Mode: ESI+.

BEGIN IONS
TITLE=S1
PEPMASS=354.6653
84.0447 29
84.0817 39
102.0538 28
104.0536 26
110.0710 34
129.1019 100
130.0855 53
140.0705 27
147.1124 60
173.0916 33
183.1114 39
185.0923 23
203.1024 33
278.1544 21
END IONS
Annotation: Small ions: 147.1124 C6H15N2O2+, 110.0710 C5H8N3+, 84.0817 C5H10N+, 84.0447 C4H6NO+. Eluted at 0.4 min.

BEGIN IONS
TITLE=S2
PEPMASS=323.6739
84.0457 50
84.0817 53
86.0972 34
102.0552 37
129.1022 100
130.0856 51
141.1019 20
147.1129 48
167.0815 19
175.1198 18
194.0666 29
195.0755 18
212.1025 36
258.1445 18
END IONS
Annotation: Small ions: 102.0552 C4H8NO2+, 86.0972 C5H12N+. Eluted at 0.4 min.

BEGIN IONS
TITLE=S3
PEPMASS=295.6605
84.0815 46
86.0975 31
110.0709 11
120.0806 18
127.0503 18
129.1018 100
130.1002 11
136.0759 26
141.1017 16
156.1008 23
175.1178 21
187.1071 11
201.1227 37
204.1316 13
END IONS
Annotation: Small ions: 84.0815 C5H10N+. Eluted at 0.4 min.

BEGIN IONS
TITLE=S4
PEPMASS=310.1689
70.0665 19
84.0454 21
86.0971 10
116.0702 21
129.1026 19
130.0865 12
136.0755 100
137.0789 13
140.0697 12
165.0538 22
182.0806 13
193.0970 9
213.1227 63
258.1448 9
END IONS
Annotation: Small ions: 130.0865 C6H12NO2+, 116.0702 C5H10NO2+, 86.0971 C5H12N+. Eluted at 0.4 min.

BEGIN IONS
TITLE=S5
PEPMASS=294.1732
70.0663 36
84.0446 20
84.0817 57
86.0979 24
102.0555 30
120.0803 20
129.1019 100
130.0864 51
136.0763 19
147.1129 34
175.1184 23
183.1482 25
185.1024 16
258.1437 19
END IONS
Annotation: Small ions: 130.0864 C6H12NO2+, 120.0803 C8H10N+, 102.0555 C4H8NO2+, 84.0446 C4H6NO+. Eluted at 0.5 min.

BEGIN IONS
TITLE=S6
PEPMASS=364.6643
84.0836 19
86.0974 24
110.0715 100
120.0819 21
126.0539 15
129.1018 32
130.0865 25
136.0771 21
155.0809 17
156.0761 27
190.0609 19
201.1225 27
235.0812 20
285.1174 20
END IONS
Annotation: Small ions: 156.0761 C6H10N3O2+, 130.0865 C6H12NO2+. Eluted at 0.5 min.

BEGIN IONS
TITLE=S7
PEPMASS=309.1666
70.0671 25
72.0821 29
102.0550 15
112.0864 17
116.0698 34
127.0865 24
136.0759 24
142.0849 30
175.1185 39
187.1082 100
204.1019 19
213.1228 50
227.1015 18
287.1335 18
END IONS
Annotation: Small ions: 116.0698 C5H10NO2+, 112.0864 C5H10N3+, 102.0550 C4H8NO2+. Eluted at 0.6 min.

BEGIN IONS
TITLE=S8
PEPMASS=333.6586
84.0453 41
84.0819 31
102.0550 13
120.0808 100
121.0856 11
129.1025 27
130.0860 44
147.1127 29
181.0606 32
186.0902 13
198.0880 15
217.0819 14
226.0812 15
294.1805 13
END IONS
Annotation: Small ions: 120.0808 C8H10N+, 102.0550 C4H8NO2+. Eluted at 0.6 min.

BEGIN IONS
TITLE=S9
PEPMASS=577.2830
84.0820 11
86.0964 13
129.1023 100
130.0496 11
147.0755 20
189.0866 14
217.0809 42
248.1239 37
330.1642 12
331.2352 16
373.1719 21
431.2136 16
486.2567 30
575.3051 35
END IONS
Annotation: Small ions: 147.0755 C5H11N2O3+, 130.0496 C5H8NO3+, 86.0964 C5H12N+. Eluted at 0.7 min.

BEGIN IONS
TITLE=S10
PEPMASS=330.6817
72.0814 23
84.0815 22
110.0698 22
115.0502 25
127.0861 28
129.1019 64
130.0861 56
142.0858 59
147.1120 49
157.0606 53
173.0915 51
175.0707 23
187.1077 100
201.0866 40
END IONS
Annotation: Small ions: 115.0502 C4H7N2O2+, 84.0815 C5H10N+, 72.0814 C4H10N+. Eluted at 0.7 min.

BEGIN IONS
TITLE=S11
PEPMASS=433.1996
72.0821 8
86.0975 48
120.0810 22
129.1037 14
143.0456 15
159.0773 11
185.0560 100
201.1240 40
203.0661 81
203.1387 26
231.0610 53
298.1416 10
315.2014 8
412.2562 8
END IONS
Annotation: Small ions: 120.0810 C8H10N+. Eluted at 0.8 min.

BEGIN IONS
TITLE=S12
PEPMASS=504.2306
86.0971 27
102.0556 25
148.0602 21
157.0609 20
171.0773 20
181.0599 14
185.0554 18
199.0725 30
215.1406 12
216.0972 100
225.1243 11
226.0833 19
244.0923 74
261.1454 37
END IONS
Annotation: Small ions: 157.0609 C6H9N2O3+, 102.0556 C4H8NO2+, 86.0971 C5H12N+. Eluted at 0.8 min.

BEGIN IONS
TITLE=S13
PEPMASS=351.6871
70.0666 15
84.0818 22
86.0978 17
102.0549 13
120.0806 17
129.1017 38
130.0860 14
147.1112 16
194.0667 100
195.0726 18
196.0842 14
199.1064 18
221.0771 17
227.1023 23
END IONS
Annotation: Small ions: 120.0806 C8H10N+, 102.0549 C4H8NO2+. Eluted at 0.8 min.

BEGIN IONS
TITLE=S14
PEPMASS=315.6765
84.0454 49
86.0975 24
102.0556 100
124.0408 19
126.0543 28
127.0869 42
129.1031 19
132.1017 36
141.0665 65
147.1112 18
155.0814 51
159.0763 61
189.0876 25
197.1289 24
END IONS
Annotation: Small ions: 102.0556 C4H8NO2+. Eluted at 0.8 min.

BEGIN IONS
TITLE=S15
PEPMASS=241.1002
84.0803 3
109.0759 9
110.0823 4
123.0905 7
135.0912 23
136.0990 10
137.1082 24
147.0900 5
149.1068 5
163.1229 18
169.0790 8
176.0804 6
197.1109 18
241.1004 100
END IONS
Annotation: Neutral losses: CO2 to 197.1109. Formula candidates: C11H17N2O2S+, score 0.88. If right, neutral C11H16N2O2S, [M+H]+. If C11H17N2O2S+: fragment formulas: 197.1109 C10H17N2S+, 169.0790 C8H13N2S+, 163.1229 C10H15N2+, 149.1068 C9H13N2+, 137.1082 C8H13N2+, 135.0912 C8H11N2+, 109.0759 C6H9N2+, 84.0803 C5H10N+. Eluted at 1.0 min.

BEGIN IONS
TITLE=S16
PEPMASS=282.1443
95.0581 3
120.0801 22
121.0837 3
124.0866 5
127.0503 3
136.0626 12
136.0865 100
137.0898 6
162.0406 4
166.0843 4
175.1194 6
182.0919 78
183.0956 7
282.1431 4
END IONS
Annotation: Neutral losses: C6H10O4 to 136.0865. Small ions: 136.0865 C7H10N3+, 120.0801 C8H10N+. Formula candidates: C13H20N3O4+, score 0.47. Eluted at 1.0 min.

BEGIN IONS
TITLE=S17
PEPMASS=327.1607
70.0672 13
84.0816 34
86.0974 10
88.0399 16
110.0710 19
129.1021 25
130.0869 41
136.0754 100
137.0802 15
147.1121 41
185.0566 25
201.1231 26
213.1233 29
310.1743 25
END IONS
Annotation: Small ions: 130.0869 C6H12NO2+, 110.0710 C5H8N3+, 88.0399 C3H6NO2+, 84.0816 C5H10N+. Eluted at 1.0 min.

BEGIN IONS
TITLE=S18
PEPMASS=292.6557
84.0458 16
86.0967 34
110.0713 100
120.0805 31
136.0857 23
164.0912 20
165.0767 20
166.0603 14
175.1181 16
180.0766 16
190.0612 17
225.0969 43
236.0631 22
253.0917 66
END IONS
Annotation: Small ions: 86.0967 C5H12N+. Eluted at 1.0 min.

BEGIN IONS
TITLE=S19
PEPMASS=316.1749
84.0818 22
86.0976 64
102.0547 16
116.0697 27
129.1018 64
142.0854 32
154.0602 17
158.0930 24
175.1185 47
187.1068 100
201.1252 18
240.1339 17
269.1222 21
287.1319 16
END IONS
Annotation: Small ions: 154.0602 C6H8N3O2+, 116.0697 C5H10NO2+, 102.0547 C4H8NO2+. Eluted at 1.2 min.

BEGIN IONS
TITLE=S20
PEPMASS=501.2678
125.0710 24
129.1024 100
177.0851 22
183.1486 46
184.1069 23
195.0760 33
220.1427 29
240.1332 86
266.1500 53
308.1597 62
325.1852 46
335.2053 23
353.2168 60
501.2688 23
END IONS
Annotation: Ion formula probably C21H37N6O8+. The call may need more than this one scan. Eluted at 1.4 min.
Peak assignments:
m/z 501.2688 precursor
m/z 308.1597 C15H22N3O4+
m/z 266.1500 C13H20N3O3+
m/z 195.0760 C9H11N2O3+
m/z 184.1069 C6H12N6O+•
m/z 183.1486 C10H19N2O+
m/z 125.0710 C6H9N2O+

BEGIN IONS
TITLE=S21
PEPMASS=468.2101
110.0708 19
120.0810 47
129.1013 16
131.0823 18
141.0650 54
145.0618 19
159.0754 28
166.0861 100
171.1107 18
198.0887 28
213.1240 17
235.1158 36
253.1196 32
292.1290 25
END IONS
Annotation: Small ions: 141.0650 C6H9N2O2+, 120.0810 C8H10N+, 110.0708 C5H8N3+. Eluted at 1.4 min.

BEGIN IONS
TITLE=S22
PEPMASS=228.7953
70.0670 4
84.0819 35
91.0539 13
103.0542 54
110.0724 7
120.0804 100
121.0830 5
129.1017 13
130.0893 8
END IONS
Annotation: Unassigned. Eluted at 1.5 min.

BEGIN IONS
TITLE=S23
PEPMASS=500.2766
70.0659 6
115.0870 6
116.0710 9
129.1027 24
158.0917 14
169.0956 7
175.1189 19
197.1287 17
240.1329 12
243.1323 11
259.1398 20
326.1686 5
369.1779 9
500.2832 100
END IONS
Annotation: Small ions: 158.0917 C6H12N3O2+, 116.0710 C5H10NO2+, 115.0870 C5H11N2O+, 70.0659 C4H8N+. Eluted at 1.5 min.

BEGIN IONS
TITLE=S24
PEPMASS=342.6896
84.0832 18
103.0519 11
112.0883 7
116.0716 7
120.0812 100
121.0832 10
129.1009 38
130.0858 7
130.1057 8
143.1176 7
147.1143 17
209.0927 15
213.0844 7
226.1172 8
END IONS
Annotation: Small ions: 120.0812 C8H10N+. Eluted at 1.6 min.

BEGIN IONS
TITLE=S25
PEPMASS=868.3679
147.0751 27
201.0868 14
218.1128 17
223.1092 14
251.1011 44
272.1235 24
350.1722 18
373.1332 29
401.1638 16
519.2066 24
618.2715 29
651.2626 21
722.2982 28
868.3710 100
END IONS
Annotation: Not annotated. Eluted at 2.0 min.

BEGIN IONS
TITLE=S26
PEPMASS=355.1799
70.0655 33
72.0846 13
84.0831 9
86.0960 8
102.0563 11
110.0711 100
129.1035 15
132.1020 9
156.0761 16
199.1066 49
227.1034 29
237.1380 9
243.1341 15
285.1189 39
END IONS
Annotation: Small ions: 156.0761 C6H10N3O2+, 132.1020 C6H14NO2+, 110.0711 C5H8N3+, 86.0960 C5H12N+, 70.0655 C4H8N+. Eluted at 2.1 min.

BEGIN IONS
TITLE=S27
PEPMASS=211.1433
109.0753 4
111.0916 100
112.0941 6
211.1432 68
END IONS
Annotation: C11H19N2O2+; most likely C11H18N2O2 as [M+H]+. No structure assigned. Eluted at 2.3 min.
Peak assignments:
m/z 211.1432 precursor
m/z 111.0916 C6H11N2+

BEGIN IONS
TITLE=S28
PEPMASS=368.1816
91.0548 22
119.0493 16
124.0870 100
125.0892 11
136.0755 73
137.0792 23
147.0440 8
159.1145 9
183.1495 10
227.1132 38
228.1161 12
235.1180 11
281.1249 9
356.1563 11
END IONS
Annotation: C17H26N3O6+; most likely C17H25N3O6 as [M+H]+. No structure assigned. Eluted at 2.5 min.
Peak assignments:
m/z 235.1180 C10H19O6+
m/z 183.1495 C10H19N2O+
m/z 147.0440 C9H7O2+
m/z 136.0755 C8H10NO+
m/z 124.0870 C6H10N3+
m/z 119.0493 C8H7O+
m/z 91.0548 C7H7+

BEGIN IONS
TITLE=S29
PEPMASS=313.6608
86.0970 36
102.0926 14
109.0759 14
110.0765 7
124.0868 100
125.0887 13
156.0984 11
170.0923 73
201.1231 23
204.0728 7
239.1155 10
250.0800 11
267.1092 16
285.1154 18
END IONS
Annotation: Small ions: 109.0759 C6H9N2+, 86.0970 C5H12N+. Eluted at 2.6 min.

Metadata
Source given for the study: food metagenome
Instrument: maXis
This injection: extract: ethanol-water (19:1); strain: conventional ground beef; method: C18 RP-UHPLC, positive ESI, maXis Impact; material: ground meat
Title: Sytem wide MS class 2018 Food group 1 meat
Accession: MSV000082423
